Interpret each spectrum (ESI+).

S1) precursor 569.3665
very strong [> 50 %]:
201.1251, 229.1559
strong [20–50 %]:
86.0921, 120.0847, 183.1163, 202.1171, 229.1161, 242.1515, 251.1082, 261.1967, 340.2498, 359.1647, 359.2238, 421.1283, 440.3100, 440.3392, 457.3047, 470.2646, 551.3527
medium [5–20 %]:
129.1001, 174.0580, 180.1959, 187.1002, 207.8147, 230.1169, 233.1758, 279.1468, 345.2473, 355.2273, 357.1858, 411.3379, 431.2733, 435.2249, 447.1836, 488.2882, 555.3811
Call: Best ion formula, uncertain: C27H49N6O7+. This scan alone may not settle the call. Observed at 267 s.
Peak formulas, by exact mass: 551.3527 C27H47N6O6+ (loss of H2O); 488.2882 C25H38N5O5+ (loss of C2H11NO2); 435.2249 C23H33NO7+•; 431.2733 C21H39N2O7+; 411.3379 C25H41N5+•; 359.1647 C13H23N6O6+; 357.1858 C14H25N6O5+; 345.2473 C16H33N4O4+; 340.2498 C19H34NO4+; 261.1967 C16H25N2O+; 230.1169 C14H16NO2+; 229.1559 C11H21N2O3+; 229.1161 C8H15N5O3+•; 201.1251 C12H15N3+•; 187.1002 C12H13NO+•; 183.1163 C14H15+

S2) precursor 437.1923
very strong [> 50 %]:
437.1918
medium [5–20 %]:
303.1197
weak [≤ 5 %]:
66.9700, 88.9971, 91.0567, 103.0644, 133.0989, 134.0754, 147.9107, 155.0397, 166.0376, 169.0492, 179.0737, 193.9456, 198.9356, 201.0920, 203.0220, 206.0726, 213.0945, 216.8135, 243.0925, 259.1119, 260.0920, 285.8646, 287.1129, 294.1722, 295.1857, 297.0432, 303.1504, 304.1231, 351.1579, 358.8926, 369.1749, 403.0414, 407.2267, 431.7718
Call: Best ion formula, uncertain: C24H30NaO6+. This scan alone may not settle the call. Observed at 363 s.

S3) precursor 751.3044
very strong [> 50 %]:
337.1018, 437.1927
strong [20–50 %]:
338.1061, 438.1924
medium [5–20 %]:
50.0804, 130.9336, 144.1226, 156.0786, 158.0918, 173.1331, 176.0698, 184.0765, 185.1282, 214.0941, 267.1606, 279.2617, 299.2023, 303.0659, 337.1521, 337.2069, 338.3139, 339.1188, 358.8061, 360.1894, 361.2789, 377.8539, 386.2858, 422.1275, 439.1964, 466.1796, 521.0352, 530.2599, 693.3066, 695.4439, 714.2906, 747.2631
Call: Low-mass fragments fit 173.1331 C13H17+, 158.0918 C6H12N3O2+. Observed at 376 s.

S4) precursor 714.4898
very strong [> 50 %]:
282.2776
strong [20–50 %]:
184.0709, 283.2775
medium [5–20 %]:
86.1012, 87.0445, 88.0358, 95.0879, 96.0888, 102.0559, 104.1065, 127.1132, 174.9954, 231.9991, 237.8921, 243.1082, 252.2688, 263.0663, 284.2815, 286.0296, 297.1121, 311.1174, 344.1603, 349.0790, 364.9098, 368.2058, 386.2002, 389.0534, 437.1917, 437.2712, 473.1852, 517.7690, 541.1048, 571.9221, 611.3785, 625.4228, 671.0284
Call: Low-mass fragments fit 104.1065 C5H14NO+, 102.0559 C4H8NO2+, 87.0445 C4H7O2+. Observed at 380 s.

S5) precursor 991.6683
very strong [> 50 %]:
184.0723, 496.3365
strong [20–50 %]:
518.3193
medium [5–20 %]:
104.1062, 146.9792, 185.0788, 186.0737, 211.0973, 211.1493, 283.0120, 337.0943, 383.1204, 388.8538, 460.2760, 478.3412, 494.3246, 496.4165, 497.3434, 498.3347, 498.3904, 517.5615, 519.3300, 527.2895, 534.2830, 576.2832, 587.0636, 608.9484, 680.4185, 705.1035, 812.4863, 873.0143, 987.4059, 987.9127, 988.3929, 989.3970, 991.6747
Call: Ion formula C48H101N2O14P2+; adduct and structure open. This scan alone may not settle the call. Observed at 397 s.
Peak formulas, by exact mass: 991.6747 C48H101N2O14P2+ (precursor); 498.3904 C25H57NO6P+; 211.0973 C11H15O4+; 146.9792 C3HNO6+•; 104.1062 C5H14NO+

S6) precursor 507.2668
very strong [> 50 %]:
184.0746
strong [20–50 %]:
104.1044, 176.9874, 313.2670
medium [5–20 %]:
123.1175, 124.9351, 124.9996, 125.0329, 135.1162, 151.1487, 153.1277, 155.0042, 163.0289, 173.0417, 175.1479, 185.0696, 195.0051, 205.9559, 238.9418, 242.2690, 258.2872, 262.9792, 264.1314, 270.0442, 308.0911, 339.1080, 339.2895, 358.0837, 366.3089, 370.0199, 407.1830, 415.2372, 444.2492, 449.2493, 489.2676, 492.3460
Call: Low-mass fragments fit 151.1487 C11H19+, 135.1162 C10H15+, 123.1175 C9H15+. Observed at 417 s.

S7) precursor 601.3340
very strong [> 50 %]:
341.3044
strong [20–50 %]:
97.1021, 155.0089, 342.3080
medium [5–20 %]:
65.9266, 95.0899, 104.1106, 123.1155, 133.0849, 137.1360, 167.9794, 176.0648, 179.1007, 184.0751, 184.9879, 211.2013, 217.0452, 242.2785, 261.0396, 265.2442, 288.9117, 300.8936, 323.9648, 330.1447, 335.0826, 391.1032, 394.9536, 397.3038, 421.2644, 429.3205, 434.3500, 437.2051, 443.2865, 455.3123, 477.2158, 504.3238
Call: Likely the lipid LPI 18:0 (C27H53O12P, [M+H]+). Observed at 430 s.
Peak formulas, by exact mass: 455.3123 C22H48O7P+; 429.3205 C24H45O6+; 341.3044 C21H41O3+; 261.0396 C13H9O6+; 133.0849 C6H13O3+; 97.1021 C7H13+

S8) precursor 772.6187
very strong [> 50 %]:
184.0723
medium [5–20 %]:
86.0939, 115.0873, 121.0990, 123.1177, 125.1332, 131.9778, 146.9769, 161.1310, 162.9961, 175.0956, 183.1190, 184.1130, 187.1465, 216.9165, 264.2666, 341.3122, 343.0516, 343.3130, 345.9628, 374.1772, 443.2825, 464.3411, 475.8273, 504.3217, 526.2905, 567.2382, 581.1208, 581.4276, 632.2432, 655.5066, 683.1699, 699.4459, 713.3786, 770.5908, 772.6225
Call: Likely the lipid PC O-36:2 (C44H86NO7P, [M+H]+). Observed at 439 s.
Peak formulas, by exact mass: 772.6225 C44H87NO7P+ (precursor); 655.5066 C38H72O6P+; 264.2666 C18H34N+; 184.1130 C13H14N+; 175.0956 C8H15O4+; 125.1332 C9H17+; 123.1177 C9H15+

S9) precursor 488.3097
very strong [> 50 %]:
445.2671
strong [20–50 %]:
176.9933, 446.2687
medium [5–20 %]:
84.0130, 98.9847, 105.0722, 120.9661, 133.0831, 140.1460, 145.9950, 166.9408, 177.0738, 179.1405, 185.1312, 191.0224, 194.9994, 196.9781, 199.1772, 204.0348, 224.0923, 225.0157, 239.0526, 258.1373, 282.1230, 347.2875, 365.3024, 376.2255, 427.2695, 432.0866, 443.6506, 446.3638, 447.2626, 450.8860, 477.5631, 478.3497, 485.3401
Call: A weak lead: LPE O-18:1, C23H48NO6P, [M+Na]+. Observed at 451 s.
Peak formulas, by exact mass: 445.2671 C21H43NaO6P+ (loss of C2H5N); 376.2255 C18H35NO5P+; 365.3024 C21H42NaO3+; 179.1405 C10H20NaO+; 176.9933 C3H7NaO5P+

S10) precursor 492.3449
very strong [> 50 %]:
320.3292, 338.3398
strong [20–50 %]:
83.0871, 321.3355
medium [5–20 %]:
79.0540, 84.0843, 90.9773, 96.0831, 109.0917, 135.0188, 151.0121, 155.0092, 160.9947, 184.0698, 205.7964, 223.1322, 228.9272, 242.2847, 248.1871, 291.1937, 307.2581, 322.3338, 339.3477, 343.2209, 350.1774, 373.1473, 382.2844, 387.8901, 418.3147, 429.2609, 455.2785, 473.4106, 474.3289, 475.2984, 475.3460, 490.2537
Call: Best ion formula, uncertain: C25H51NO6P+. Observed at 458 s.

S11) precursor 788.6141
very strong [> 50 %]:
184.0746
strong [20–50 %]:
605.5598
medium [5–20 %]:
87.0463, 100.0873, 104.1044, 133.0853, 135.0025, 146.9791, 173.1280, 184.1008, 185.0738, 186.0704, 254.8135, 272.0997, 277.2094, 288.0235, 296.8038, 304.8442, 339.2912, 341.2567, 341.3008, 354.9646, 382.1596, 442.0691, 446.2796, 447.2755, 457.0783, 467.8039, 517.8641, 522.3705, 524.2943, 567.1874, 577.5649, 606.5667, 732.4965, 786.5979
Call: Likely formula C44H86NO8P ([M+H]+, ion C44H87NO8P+). Likely class: Glycerophospholipids. Observed at 462 s.
Peak formulas, by exact mass: 605.5598 C36H78O4P+; 339.2912 C21H39O3+

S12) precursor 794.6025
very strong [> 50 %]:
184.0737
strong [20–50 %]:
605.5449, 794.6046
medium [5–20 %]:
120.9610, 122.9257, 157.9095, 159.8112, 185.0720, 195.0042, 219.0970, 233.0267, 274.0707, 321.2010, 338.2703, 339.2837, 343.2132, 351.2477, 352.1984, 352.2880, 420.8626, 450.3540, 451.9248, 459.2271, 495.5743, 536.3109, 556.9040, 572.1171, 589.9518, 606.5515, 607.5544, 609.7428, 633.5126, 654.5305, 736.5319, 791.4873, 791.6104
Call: Ion formula C46H85NO7P+; adduct and structure open. This scan alone may not settle the call. Observed at 467 s.

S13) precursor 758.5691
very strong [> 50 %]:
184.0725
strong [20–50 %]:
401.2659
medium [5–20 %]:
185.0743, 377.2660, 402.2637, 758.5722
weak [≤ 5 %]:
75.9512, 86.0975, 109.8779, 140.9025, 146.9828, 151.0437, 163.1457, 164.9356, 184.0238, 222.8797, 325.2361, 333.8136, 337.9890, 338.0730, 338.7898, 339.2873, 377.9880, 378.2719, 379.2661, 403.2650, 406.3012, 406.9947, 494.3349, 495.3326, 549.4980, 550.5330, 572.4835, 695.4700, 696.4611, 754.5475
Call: Likely formula C42H80NO8P ([M+H]+, ion C42H81NO8P+). Observed at 479 s.
Peak formulas, by exact mass: 758.5722 C42H81NO8P+ (precursor); 377.2660 C23H37O4+

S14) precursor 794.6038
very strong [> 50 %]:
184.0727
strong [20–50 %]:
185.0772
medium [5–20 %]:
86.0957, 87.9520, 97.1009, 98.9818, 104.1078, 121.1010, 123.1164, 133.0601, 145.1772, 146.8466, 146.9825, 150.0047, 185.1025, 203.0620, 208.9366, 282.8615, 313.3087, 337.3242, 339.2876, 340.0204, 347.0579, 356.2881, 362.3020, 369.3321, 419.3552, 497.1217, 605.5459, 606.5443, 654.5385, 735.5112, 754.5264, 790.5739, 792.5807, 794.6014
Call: Likely the lipid PC O-38:5 (C46H84NO7P, [M+H]+). Observed at 492 s.
Peak formulas, by exact mass: 794.6014 C46H85NO7P+ (precursor); 654.5385 C35H77NO7P+; 606.5443 C38H72NO4+; 339.2876 C21H39O3+; 313.3087 C20H41O2+; 123.1164 C9H15+; 121.1010 C9H13+; 104.1078 C5H14NO+; 97.1009 C7H13+; 86.0957 C5H12N+

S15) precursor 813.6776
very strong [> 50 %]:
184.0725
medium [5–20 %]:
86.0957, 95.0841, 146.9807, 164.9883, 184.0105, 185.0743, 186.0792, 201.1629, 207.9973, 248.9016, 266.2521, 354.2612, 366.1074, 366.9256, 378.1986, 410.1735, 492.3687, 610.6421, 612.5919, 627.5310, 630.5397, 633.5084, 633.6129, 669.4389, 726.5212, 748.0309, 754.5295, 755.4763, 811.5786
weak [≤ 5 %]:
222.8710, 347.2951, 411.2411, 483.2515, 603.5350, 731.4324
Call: A weak lead: SM 42:2;O2, C47H93N2O6P, [M+H]+. This scan alone may not settle the call. Observed at 498 s.
Peak formulas, by exact mass: 347.2951 C23H39O2+; 201.1629 C15H21+; 86.0957 C5H12N+

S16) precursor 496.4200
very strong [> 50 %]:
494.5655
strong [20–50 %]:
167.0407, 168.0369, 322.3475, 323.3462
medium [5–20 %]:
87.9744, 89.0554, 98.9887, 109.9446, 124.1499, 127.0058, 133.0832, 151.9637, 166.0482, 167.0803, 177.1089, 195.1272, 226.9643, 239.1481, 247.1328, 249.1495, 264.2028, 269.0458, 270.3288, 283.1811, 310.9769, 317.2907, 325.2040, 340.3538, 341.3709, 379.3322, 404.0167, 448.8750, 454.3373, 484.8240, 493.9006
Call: Best ion formula, uncertain: C26H58NO7+. Some main peaks are unassigned, so the spectrum may be mixed. Observed at 500 s.

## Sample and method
Source: Homo sapiens
Instrument: maXis
This injection: method: C18 reversed-phase, positive ESI, maXis qTOF; material: sputum
Title: Cross Sectional CF Sputum Samples
Accession: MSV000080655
